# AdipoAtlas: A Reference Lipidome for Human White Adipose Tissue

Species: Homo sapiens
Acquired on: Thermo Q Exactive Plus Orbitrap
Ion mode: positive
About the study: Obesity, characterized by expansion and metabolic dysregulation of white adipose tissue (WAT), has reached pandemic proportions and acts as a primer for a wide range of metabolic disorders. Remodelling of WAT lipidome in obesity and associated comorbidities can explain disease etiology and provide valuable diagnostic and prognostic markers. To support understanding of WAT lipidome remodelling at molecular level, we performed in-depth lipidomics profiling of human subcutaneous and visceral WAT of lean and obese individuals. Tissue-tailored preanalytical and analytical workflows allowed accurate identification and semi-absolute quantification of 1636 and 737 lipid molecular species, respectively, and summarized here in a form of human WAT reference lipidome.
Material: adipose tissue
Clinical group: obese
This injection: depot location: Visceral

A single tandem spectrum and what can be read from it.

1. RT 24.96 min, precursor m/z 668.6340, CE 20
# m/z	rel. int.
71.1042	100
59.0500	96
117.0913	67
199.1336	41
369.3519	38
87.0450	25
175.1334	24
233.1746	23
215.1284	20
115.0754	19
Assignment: Ion formula probably C45H82NO2+. This scan alone may not settle the call.
Peak formulas, by exact mass: m/z 59.0500 C3H7O+; m/z 87.0450 C4H7O2+; m/z 115.0754 C6H11O2+; m/z 117.0913 C6H13O2+; m/z 369.3519 C27H45+
